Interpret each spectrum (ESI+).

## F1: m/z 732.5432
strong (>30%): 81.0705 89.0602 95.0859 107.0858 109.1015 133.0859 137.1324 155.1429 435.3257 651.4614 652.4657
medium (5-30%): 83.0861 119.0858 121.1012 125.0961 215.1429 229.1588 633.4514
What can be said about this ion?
Small ions: 137.1324 C10H17+, 119.0858 C9H11+, 109.1015 C8H13+, 107.0858 C8H11+, 95.0859 C7H11+, 89.0602 C4H9O2+, 83.0861 C6H11+, 81.0705 C6H9+. Often a marker: 89.0602 (polyethylene glycol unit); isomers are possible. Eluted at 5.8 min.

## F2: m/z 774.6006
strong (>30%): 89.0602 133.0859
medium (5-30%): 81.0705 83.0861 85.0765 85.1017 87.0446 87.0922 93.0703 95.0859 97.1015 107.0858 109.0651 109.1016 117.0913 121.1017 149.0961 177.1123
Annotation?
Small ions: 117.0913 C6H13O2+, 109.1016 C8H13+, 109.0651 C7H9O+, 107.0858 C8H11+, 97.1015 C7H13+, 95.0859 C7H11+, 93.0703 C7H9+, 89.0602 C4H9O2+, 87.0922 C4H11N2+, 87.0446 C4H7O2+, 85.1017 C6H13+, 85.0765 C4H9N2+, 83.0861 C6H11+, 81.0705 C6H9+. Often a marker: 89.0602 (polyethylene glycol unit); isomers are possible. Eluted at 5.9 min.

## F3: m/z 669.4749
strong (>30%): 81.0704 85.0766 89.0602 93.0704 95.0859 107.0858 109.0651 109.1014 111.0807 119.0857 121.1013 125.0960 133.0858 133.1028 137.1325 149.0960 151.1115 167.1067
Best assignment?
Small ions: 137.1325 C10H17+, 119.0857 C9H11+, 111.0807 C7H11O+, 109.1014 C8H13+, 109.0651 C7H9O+, 107.0858 C8H11+, 95.0859 C7H11+, 93.0704 C7H9+, 89.0602 C4H9O2+, 85.0766 C4H9N2+, 81.0704 C6H9+. Often a marker: 89.0602 (polyethylene glycol unit); isomers are possible. Eluted at 5.9 min.

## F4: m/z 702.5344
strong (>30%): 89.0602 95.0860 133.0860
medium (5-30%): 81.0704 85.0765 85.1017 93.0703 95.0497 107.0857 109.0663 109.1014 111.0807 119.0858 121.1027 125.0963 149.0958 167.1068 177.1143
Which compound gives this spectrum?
Best ion formula, uncertain: C35H76NO12+. Confidence 0.58. Eluted at 5.9 min.
Peak assignments: 81.0704 = C6H9+ | 85.1017 = C6H13+ | 89.0602 = C4H9O2+ | 93.0703 = C7H9+ | 95.0497 = C6H7O+ | 95.0860 = C7H11+ | 107.0857 = C8H11+ | 109.1014 = C8H13+ | 111.0807 = C7H11O+ | 119.0858 = C9H11+ | 167.1068 = C10H15O2+ | 177.1143 = C11H15NO+•

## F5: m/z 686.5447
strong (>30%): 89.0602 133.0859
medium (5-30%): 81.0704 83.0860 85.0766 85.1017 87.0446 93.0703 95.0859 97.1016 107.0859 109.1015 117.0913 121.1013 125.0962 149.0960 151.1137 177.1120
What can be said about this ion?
Ion C35H76NO11+, likely [M+NH4]+ of C35H72O11; structure open. A better scan would help confirm this. Confidence 0.77. Eluted at 5.9 min.
Peak assignments: 81.0704 = C6H9+ | 83.0860 = C6H11+ | 85.1017 = C6H13+ | 87.0446 = C4H7O2+ | 89.0602 = C4H9O2+ | 93.0703 = C7H9+ | 95.0859 = C7H11+ | 97.1016 = C7H13+ | 107.0859 = C8H11+ | 109.1015 = C8H13+ | 117.0913 = C6H13O2+ | 177.1120 = C8H17O4+
Chance of each structure for C35H72O11 [M+NH4]+: CCCCCCCCCCCCCCCOCCOCCOCCOCCOCCOCCOCCOCCOCCOCCO, p=29% | none of these, p=71%

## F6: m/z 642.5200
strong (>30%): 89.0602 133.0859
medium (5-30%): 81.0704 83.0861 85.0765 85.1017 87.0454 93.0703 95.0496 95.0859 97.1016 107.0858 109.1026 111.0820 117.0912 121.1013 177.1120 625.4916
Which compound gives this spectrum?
Small ions: 117.0912 C6H13O2+, 107.0858 C8H11+, 97.1016 C7H13+, 95.0859 C7H11+, 95.0496 C6H7O+, 93.0703 C7H9+, 89.0602 C4H9O2+, 85.1017 C6H13+, 85.0765 C4H9N2+, 83.0861 C6H11+, 81.0704 C6H9+. Often a marker: 89.0602 (polyethylene glycol unit); isomers are possible. Eluted at 5.9 min.

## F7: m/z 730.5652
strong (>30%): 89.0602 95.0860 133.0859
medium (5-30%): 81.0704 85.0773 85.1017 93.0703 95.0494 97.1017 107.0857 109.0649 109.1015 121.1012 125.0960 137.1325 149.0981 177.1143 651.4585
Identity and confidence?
Best ion formula, uncertain: C37H80NO12+. Likely class: Organooxygen compounds. A better scan would help confirm this. Confidence 0.86. Eluted at 5.9 min.
Peak assignments: 81.0704 = C6H9+ | 85.1017 = C6H13+ | 89.0602 = C4H9O2+ | 93.0703 = C7H9+ | 95.0494 = C6H7O+ | 95.0860 = C7H11+ | 97.1017 = C7H13+ | 107.0857 = C8H11+ | 109.0649 = C7H9O+ | 109.1015 = C8H13+ | 137.1325 = C10H17+ | 177.1143 = C11H15NO+•

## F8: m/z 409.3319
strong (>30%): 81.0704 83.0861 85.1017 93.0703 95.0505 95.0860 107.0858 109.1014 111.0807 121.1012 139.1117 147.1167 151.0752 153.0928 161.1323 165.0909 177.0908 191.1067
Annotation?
Ion C25H45O4+, likely [M+H]+ of C25H44O4; structure open. Confidence 0.80. Eluted at 5.9 min.
Peak assignments: 81.0704 = C6H9+ | 83.0861 = C6H11+ | 85.1017 = C6H13+ | 93.0703 = C7H9+ | 95.0860 = C7H11+ | 107.0858 = C8H11+ | 109.1014 = C8H13+ | 111.0807 = C7H11O+ | 139.1117 = C9H15O+ | 147.1167 = C11H15+ | 151.0752 = C9H11O2+ | 161.1323 = C12H17+ | 165.0909 = C10H13O2+ | 177.0908 = C11H13O2+ | 191.1067 = C12H15O2+

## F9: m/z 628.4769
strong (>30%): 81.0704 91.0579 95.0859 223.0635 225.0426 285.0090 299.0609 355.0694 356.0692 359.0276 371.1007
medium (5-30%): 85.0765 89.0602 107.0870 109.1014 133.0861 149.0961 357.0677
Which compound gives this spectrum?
Ion formula C35H66NO8+; adduct and structure open. A better scan would help confirm this. Eluted at 5.9 min.

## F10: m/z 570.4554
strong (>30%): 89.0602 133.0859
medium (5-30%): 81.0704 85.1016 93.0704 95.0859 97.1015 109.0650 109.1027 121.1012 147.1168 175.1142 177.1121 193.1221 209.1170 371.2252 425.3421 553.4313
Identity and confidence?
Best ion formula, uncertain: C29H64NO9+. A better scan would help confirm this. Confidence 0.53. Eluted at 5.9 min.
Peak assignments: 81.0704 = C6H9+ | 85.1016 = C6H13+ | 89.0602 = C4H9O2+ | 93.0704 = C7H9+ | 95.0859 = C7H11+ | 97.1015 = C7H13+ | 109.0650 = C7H9O+ | 147.1168 = C11H15+ | 177.1121 = C8H17O4+ | 193.1221 = C12H17O2+ | 209.1170 = C12H17O3+ | 553.4313 = C29H61O9+ (loss of NH3)
Chance of each structure for C29H60O9 [M+NH4]+: CCCCCCCCCCCC(C)OCCOCCOCCOCCOCCOCCOCCOCCO, p=12% | CCCCCCCCCCCCCOCCOCCOCCOCCOCCOCCOCCOCCO, p=6% | none of these, p=82%

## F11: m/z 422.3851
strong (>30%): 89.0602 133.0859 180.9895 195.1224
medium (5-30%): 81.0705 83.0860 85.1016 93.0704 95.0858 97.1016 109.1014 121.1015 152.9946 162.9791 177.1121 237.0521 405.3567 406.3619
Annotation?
Best ion formula, uncertain: C23H52NO5+. Confidence 0.85. Eluted at 5.9 min.
Peak assignments: 81.0705 = C6H9+ | 83.0860 = C6H11+ | 85.1016 = C6H13+ | 93.0704 = C7H9+ | 95.0858 = C7H11+ | 97.1016 = C7H13+ | 109.1014 = C8H13+ | 195.1224 = C8H19O5+ | 405.3567 = C23H49O5+ (loss of NH3)

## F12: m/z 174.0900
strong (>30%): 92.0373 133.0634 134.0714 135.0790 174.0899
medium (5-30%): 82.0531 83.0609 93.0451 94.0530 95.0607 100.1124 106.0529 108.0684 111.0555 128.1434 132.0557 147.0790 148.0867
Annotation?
Small ions: 95.0607 C5H7N2+. Eluted at 5.9 min.

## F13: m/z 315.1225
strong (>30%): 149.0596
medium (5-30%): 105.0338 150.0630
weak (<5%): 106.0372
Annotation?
[M+H]+ of C18H18O5; best candidate, uncertain: Diethylene glycol dibenzoate, O=C(OCCOCCOC(=O)c1ccccc1)c1ccccc1. Confidence 0.57. Eluted at 6.0 min.
Peak assignments: 105.0338 = C7H5O+ | 149.0596 = C9H9O2+
Chance of each structure for C18H18O5 [M+H]+: Diethylene glycol dibenzoate, O=C(OCCOCCOC(=O)c1ccccc1)c1ccccc1, p=57% | none of these, p=43%

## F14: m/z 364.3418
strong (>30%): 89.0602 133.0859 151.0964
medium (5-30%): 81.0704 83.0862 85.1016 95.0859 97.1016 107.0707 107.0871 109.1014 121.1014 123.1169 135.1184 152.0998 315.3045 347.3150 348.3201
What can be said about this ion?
[M+NH4]+ of C20H42O4; a weak lead is 2-[2-(2-tetradecoxyethoxy)ethoxy]ethanol, CCCCCCCCCCCCCCOCCOCCOCCO or something close to it. Likely class: Organooxygen compounds. Confidence 0.57. Eluted at 6.0 min.
Peak assignments: 81.0704 = C6H9+ | 83.0862 = C6H11+ | 85.1016 = C6H13+ | 95.0859 = C7H11+ | 97.1016 = C7H13+ | 107.0707 = C4H11O3+ | 109.1014 = C8H13+ | 123.1169 = C9H15+ | 151.0964 = C6H15O4+ | 347.3150 = C20H43O4+ (loss of NH3)
Chance of each structure for C20H42O4 [M+NH4]+: 2-[2-(2-tetradecoxyethoxy)ethoxy]ethanol, CCCCCCCCCCCCCCOCCOCCOCCO, p=57% | none of these, p=43%

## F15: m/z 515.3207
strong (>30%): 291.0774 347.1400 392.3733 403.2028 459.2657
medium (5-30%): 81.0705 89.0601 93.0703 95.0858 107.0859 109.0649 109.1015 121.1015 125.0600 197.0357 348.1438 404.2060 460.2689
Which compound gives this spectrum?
Best ion formula, uncertain: C24H51O9S+. A better scan would help confirm this. Eluted at 6.0 min.

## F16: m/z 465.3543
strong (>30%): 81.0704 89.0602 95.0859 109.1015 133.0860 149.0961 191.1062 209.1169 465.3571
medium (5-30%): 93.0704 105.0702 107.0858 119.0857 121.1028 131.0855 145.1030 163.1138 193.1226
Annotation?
Small ions: 131.0855 C10H11+, 119.0857 C9H11+, 109.1015 C8H13+, 107.0858 C8H11+, 105.0702 C8H9+, 95.0859 C7H11+, 93.0704 C7H9+, 89.0602 C4H9O2+, 81.0704 C6H9+. Often a marker: 89.0602 (polyethylene glycol unit); isomers are possible. Eluted at 6.0 min.

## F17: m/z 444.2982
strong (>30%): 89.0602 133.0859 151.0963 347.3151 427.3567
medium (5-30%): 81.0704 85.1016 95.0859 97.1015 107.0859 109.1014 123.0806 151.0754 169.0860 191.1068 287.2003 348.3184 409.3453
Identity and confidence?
[M+NH4]+ of C20H42O7S; a weak lead is 2-[2-(2-tetradecoxyethoxy)ethoxy]ethyl hydrogen sulfate, CCCCCCCCCCCCCCOCCOCCOCCOS(=O)(=O)O or something close to it. Confidence 0.57. Eluted at 6.0 min.
Peak assignments: 81.0704 = C6H9+ | 85.1016 = C6H13+ | 89.0602 = C4H9O2+ | 95.0859 = C7H11+ | 97.1015 = C7H13+ | 107.0859 = C8H11+ | 109.1014 = C8H13+ | 151.0754 = C9H11O2+ | 151.0963 = C6H15O4+ | 169.0860 = C9H13O3+ | 191.1068 = C12H15O2+ | 347.3151 = C20H43O4+ (loss of H3NO3S)
Chance of each structure for C20H42O7S [M+NH4]+: 2-[2-(2-tetradecoxyethoxy)ethoxy]ethyl hydrogen sulfate, CCCCCCCCCCCCCCOCCOCCOCCOS(=O)(=O)O, p=57% | none of these, p=43%

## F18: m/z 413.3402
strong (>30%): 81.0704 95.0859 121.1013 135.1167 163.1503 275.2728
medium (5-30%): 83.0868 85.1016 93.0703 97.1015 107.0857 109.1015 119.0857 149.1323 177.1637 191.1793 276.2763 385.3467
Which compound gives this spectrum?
Neutral losses: CO to 385.3467. Ranked ion formulas (unconfirmed): C28H45O2+, score 0.66. Assuming C28H45O2+: fragment formulas: 385.3467 C27H45O+, 275.2728 C20H35+, 191.1793 C14H23+, 177.1637 C13H21+, 149.1323 C11H17+, 135.1167 C10H15+, 119.0857 C9H11+, 109.1015 C8H13+, 107.0857 C8H11+, 97.1015 C7H13+, 95.0859 C7H11+, 93.0703 C7H9+, 85.1016 C6H13+, 81.0704 C6H9+. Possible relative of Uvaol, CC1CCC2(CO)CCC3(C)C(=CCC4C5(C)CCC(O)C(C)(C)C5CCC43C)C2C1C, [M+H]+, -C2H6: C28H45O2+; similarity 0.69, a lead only. Eluted at 6.0 min.

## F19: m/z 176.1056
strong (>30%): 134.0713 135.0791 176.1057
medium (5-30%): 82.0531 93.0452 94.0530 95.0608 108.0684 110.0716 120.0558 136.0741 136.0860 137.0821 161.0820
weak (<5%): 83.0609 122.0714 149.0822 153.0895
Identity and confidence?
Best ion formula, uncertain: C11H14NO+. The call may need more than this one scan. Eluted at 6.0 min.

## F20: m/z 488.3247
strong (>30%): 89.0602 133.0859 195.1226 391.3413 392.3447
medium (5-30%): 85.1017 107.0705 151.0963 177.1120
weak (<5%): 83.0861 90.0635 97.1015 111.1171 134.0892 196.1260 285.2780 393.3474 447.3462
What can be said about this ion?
Likely CCCCCCCCCCCCCCOCCOCCOCCOCCOS(=O)(=O)O or a close isomer (C22H46O8S, [M+NH4]+). Likely class: Organic sulfuric acids and derivatives. Confidence 0.73. Eluted at 6.0 min.
Peak assignments: 85.1017 = C6H13+ | 89.0602 = C4H9O2+ | 107.0705 = C4H11O3+ | 151.0963 = C6H15O4+ | 177.1120 = C8H17O4+ | 195.1226 = C8H19O5+ | 391.3413 = C22H47O5+ (loss of H3NO3S)
Chance of each structure for C22H46O8S [M+NH4]+: CCCCCCCCCCCCCCOCCOCCOCCOCCOS(=O)(=O)O, p=73% | none of these, p=27%

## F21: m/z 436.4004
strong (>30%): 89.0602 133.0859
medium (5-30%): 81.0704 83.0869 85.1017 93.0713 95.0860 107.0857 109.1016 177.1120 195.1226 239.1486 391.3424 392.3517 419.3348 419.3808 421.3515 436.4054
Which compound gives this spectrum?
Ion C24H54NO5+, likely [M+NH4]+ of C24H50O5; structure open. Confidence 0.81. Eluted at 6.0 min.
Peak assignments: 81.0704 = C6H9+ | 85.1017 = C6H13+ | 95.0860 = C7H11+ | 107.0857 = C8H11+ | 109.1016 = C8H13+ | 195.1226 = C8H19O5+ | 391.3424 = C22H47O5+ (loss of C2H7N)
Chance of each structure for C24H50O5 [M+NH4]+: 2-[2-[2-(2-hexadecoxyethoxy)ethoxy]ethoxy]ethanol, CCCCCCCCCCCCCCCCOCCOCCOCCOCCO, p=50% | none of these, p=50%

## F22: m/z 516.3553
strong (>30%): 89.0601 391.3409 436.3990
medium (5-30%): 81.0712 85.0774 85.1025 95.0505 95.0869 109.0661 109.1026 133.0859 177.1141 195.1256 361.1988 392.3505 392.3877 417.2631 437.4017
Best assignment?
Best ion formula, uncertain: C24H54NO8S+. The call may need more than this one scan. Confidence 0.63. Eluted at 6.0 min.
Peak assignments: 89.0601 = C4H9O2+ | 195.1256 = C11H17NO2+• | 391.3409 = C22H47O5+

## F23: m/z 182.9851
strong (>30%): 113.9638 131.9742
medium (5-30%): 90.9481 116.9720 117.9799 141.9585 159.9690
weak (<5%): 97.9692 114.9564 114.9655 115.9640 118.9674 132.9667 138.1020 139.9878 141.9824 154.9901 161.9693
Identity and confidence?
Reads as inorganic or metal-containing ion. Confidence 0.80. Eluted at 6.0 min.

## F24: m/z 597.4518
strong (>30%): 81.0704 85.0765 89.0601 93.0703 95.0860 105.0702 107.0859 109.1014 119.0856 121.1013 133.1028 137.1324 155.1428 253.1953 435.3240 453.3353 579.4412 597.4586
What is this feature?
Neutral losses: H2O to 579.4412. Small ions: 137.1324 C10H17+, 119.0856 C9H11+, 109.1014 C8H13+, 107.0859 C8H11+, 105.0702 C8H9+, 95.0860 C7H11+, 93.0703 C7H9+, 89.0601 C4H9O2+, 85.0765 C4H9N2+, 81.0704 C6H9+. Often a marker: 89.0601 (polyethylene glycol unit); isomers are possible. Eluted at 6.0 min.

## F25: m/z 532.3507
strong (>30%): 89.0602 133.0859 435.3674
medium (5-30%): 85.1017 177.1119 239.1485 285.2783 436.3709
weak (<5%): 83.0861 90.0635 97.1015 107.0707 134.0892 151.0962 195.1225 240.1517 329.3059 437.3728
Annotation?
[M+NH4]+ of C24H50O9S; a weak lead is CCCCCCCCCCCCCCOCCOCCOCCOCCOCCOS(=O)(=O)O or something close to it. Likely class: Organic sulfuric acids and derivatives. Confidence 0.59. Eluted at 6.0 min.
Peak assignments: 85.1017 = C6H13+ | 89.0602 = C4H9O2+ | 97.1015 = C7H13+ | 151.0962 = C6H15O4+ | 177.1119 = C8H17O4+ | 239.1485 = C10H23O6+ | 285.2783 = C18H37O2+ | 435.3674 = C24H51O6+ (loss of H3NO3S)
Chance of each structure for C24H50O9S [M+NH4]+: CCCCCCCCCCCCCCOCCOCCOCCOCCOCCOS(=O)(=O)O, p=59% | none of these, p=41%

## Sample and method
Source given for the study: drinking fountain
Instrument: Q Exactive
Preparation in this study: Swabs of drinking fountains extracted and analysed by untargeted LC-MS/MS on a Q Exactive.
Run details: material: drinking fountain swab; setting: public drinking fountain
Study: Wide MS Course Human Habitat Group 5
Accession: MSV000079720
